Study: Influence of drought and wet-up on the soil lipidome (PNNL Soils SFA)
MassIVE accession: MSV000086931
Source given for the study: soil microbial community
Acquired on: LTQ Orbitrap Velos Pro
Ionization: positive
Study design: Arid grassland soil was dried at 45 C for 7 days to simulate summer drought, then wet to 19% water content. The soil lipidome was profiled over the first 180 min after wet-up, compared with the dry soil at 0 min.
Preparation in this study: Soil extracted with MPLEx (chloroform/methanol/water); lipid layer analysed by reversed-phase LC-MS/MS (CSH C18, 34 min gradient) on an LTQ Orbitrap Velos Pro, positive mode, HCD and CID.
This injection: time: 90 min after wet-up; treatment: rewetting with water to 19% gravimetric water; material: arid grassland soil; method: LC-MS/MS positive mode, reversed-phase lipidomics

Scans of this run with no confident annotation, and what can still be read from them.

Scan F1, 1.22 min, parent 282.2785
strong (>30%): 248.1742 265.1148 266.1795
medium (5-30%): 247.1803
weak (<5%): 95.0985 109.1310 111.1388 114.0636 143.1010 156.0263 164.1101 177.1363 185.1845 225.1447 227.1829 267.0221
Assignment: Ion formula probably C18H36NO+. This scan alone may not settle the call. Some main peaks are unassigned, so the spectrum may be mixed.

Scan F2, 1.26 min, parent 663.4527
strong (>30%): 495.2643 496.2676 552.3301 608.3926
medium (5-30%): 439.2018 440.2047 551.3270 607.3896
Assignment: Ion formula C42H64O4P+; adduct and structure open. Some main peaks are unassigned, so the spectrum may be mixed.

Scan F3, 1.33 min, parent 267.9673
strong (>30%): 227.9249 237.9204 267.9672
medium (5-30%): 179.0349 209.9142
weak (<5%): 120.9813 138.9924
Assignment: Likely inorganic or metal-containing ion.

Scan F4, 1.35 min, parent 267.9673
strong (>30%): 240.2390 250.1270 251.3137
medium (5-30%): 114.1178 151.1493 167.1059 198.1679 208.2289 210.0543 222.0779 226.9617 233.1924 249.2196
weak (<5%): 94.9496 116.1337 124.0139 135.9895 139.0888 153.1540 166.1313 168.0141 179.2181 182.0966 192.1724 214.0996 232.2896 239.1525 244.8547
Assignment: Likely inorganic or metal-containing ion. This scan alone may not settle the call.

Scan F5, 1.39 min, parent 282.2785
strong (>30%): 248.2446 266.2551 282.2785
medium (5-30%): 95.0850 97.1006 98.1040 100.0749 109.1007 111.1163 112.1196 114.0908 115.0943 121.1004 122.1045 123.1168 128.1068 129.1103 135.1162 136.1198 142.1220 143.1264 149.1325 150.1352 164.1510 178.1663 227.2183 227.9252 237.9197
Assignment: Ion formula C18H36NO+; adduct and structure open. Some main peaks are unassigned, so the spectrum may be mixed.

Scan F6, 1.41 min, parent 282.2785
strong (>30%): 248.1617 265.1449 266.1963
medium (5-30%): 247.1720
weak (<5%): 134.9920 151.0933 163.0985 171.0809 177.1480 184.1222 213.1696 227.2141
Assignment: Ion formula probably C18H36NO+. This scan alone may not settle the call. Some main peaks are unassigned, so the spectrum may be mixed.

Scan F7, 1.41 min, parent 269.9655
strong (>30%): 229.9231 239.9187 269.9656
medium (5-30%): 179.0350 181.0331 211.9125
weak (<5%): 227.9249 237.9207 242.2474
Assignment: Likely inorganic or metal-containing ion.

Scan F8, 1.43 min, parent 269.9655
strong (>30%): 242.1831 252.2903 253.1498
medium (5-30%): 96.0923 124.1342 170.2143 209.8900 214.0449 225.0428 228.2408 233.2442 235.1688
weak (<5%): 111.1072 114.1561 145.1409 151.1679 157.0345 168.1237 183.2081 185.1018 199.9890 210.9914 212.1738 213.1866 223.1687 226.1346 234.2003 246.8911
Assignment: Likely inorganic or metal-containing ion. This scan alone may not settle the call.

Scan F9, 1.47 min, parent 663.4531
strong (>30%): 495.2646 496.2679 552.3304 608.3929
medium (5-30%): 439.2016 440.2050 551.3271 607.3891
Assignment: Ion formula C42H64O4P+; adduct and structure open. Some main peaks are unassigned, so the spectrum may be mixed.

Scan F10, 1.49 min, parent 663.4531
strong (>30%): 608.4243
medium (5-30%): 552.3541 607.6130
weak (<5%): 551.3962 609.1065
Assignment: Ion formula C42H64O4P+; adduct and structure open. This scan alone may not settle the call.

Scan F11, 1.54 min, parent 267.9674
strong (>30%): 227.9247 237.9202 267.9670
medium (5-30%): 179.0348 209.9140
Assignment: Likely inorganic or metal-containing ion.

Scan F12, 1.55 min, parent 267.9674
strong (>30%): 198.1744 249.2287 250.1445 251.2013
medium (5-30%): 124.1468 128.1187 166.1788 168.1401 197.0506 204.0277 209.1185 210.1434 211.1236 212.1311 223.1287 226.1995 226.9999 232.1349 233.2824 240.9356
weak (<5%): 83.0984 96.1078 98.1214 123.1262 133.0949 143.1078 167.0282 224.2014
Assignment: Likely inorganic or metal-containing ion. This scan alone may not settle the call.

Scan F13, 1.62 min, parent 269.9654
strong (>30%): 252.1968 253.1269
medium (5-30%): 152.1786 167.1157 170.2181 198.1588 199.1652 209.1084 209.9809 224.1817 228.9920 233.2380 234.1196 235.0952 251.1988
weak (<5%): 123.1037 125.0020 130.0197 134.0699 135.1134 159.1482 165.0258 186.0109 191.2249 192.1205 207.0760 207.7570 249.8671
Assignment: Likely inorganic or metal-containing ion. This scan alone may not settle the call.

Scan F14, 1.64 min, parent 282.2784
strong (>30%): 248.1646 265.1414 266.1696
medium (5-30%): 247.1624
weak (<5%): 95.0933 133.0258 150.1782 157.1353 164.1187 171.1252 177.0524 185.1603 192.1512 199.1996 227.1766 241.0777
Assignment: Ion formula probably C18H36NO+. This scan alone may not settle the call. Some main peaks are unassigned, so the spectrum may be mixed.

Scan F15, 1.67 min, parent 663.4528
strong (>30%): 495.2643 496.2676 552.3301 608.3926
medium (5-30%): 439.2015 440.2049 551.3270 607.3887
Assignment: Ion formula C42H64O4P+; adduct and structure open. Some main peaks are unassigned, so the spectrum may be mixed.

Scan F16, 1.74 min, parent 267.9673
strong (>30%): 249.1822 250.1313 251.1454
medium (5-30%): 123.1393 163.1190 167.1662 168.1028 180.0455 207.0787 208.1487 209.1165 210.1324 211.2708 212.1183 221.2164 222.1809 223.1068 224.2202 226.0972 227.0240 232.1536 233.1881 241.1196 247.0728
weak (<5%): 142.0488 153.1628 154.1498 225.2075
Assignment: Likely inorganic or metal-containing ion. This scan alone may not settle the call.

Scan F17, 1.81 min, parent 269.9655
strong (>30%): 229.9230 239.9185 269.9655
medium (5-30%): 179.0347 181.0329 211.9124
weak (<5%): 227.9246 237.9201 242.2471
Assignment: Likely inorganic or metal-containing ion.

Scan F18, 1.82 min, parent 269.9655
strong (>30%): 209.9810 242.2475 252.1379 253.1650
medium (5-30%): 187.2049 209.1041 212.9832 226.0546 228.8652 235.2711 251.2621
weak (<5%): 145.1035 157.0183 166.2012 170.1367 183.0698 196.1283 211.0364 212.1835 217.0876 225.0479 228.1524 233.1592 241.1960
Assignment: Likely inorganic or metal-containing ion. This scan alone may not settle the call.

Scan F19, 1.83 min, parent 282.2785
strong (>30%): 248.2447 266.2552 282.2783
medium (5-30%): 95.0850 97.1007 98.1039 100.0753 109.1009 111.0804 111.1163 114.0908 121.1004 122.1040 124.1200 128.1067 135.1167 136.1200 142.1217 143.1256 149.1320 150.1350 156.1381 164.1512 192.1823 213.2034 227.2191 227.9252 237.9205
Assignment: Ion formula C18H36NO+; adduct and structure open. Some main peaks are unassigned, so the spectrum may be mixed.
